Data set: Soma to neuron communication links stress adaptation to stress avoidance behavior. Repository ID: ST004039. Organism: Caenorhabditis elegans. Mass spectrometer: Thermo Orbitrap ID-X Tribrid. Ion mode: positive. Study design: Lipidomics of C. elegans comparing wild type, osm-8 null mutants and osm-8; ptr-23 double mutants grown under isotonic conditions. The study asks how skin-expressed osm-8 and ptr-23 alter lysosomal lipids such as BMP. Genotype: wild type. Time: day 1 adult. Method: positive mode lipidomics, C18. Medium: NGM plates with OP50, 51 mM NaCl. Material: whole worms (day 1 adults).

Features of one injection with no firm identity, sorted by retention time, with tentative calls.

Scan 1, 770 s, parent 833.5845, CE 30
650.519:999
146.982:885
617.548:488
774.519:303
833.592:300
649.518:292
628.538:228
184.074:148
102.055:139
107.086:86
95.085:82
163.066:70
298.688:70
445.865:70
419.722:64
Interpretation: Tentative composition C46H84NNaO8P+. Class: Glycerophospholipids. The selected precursor is its M+1 isotope peak.

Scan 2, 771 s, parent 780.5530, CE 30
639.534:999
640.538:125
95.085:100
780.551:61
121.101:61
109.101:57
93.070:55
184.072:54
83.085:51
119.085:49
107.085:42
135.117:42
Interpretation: Tentative composition C42H80NNaO8P+. Class: Glycerophospholipids. This ion alone may not settle the call.
Peak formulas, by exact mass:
  780.551 = C42H80NNaO8P+ (precursor)
  135.117 = C10H15+
  121.101 = C9H13+
  119.085 = C9H11+
  109.101 = C8H13+
  107.085 = C8H11+
  95.085 = C7H11+
  93.070 = C7H9+
  83.085 = C6H11+

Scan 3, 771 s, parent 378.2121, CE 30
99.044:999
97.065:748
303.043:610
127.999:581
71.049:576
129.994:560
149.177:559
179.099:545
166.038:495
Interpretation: Composition C17H32NO8+; not identified further. A better scan would help confirm this.

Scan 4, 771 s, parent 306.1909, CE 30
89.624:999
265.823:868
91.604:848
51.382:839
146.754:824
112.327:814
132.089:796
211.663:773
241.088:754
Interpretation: Tentative composition C14H28NO6+. This ion alone may not settle the call. Much of the strong signal is not assigned to this ion.

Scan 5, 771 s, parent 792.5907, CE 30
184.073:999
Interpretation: Likely the lipid PC O-38:6 (C46H82NO7P, [M+H]+).
Peak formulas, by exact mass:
  184.073 = C5H15NO4P+

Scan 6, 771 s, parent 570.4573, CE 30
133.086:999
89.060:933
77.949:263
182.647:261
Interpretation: Ion C29H64NO9+, likely [M+NH4]+ of C29H60O9; structure open.
Peak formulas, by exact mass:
  133.086 = C6H13O3+
  89.060 = C4H9O2+

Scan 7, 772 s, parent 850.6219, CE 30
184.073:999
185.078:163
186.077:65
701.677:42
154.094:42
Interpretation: Tentative composition C49H87NO8P+.

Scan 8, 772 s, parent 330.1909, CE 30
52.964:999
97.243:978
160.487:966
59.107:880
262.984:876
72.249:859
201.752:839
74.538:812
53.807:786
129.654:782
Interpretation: Tentative composition C16H28NO6+. A better scan would help confirm this. Much of the strong signal is not assigned to this ion. The spectrum may be mixed.

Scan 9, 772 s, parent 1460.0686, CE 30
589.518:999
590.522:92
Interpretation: Composition C80H153N2O16P2+; not identified further. This ion alone may not settle the call. Much of the strong signal is not assigned to this ion.

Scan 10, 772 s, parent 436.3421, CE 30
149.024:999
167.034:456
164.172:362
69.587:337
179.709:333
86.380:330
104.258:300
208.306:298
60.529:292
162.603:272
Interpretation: Tentative composition C26H46NO4+. Much of the strong signal is not assigned to this ion.

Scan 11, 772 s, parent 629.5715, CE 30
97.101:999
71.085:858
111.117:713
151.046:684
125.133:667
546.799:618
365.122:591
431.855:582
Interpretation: Tentative composition C38H77O6+. A better scan would help confirm this.
Peak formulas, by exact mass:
  125.133 = C9H17+
  111.117 = C8H15+
  97.101 = C7H13+
  71.085 = C5H11+

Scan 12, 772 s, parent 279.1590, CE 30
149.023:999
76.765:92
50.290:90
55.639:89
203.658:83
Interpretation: Composition C16H23O4+; not identified further. Class: Benzene and substituted derivatives. A better scan would help confirm this.
Peak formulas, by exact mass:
  149.023 = C8H5O3+
Structure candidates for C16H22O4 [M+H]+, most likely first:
  Dibutyl phthalate, CCCCOC(=O)c1ccccc1C(=O)OCCCC: 29%
  Diisobutyl phthalate, CC(C)COC(=O)c1ccccc1C(=O)OCC(C)C: 7%
  Octyl hydrogen phthalate, CCCCCCCCOC(=O)c1ccccc1C(=O)O: 5%
  not listed: 59%

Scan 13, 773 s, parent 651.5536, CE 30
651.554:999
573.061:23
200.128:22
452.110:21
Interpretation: Tentative composition C38H76NaO6+. This ion alone may not settle the call.

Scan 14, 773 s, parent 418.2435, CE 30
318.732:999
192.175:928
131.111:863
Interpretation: Tentative composition C20H36NO8+. A better scan would help confirm this. Much of the strong signal is not assigned to this ion. The spectrum may be mixed.

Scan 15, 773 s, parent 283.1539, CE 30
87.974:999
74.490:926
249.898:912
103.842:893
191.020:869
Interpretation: Composition C15H23O5+; not identified further. May be an in-source fragment. Much of the strong signal is not assigned to this ion.

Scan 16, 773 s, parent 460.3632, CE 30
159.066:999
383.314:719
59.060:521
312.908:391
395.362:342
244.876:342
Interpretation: Tentative composition C25H50NO6+. The spectrum may be mixed.
Peak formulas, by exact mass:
  383.314 = C23H43O4+ (C2H7NO2 lost)
  159.066 = C7H11O4+

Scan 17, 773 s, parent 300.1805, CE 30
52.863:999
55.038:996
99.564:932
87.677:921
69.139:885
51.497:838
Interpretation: Tentative composition C15H26NO5+. This ion alone may not settle the call. Much of the strong signal is not assigned to this ion.

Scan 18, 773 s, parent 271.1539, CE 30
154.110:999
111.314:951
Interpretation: Tentative composition C14H23O5+. This ion alone may not settle the call. Much of the strong signal is not assigned to this ion. The spectrum may be mixed.

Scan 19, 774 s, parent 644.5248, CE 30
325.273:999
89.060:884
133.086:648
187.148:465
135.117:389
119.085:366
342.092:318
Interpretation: Tentative composition C40H70NO5+. Class: Glycerolipids.
Peak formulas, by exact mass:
  325.273 = C20H37O3+
  187.148 = C14H19+
  135.117 = C10H15+
  119.085 = C9H11+

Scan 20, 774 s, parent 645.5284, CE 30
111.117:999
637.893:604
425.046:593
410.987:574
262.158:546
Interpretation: Tentative composition C40H70NO5+. The selected precursor is its M+1 isotope peak.

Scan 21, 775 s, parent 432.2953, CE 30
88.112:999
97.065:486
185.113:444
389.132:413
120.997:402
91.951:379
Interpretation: Tentative composition C22H42NO7+. A better scan would help confirm this. Much of the strong signal is not assigned to this ion. The spectrum may be mixed.

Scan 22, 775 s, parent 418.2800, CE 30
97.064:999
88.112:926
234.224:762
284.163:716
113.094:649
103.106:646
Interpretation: Tentative composition C21H40NO7+. This ion alone may not settle the call. The spectrum may be mixed.

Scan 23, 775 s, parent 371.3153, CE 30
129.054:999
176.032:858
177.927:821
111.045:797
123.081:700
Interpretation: Tentative composition C22H43O4+. The spectrum may be mixed.

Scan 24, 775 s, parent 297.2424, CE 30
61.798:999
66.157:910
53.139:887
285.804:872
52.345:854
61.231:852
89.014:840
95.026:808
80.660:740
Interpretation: Tentative composition C18H33O3+. A better scan would help confirm this. Much of the strong signal is not assigned to this ion. The spectrum may be mixed.

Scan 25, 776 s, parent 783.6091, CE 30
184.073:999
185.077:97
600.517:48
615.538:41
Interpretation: Tentative composition C45H85NO7P+. The selected precursor is its M+1 isotope peak.
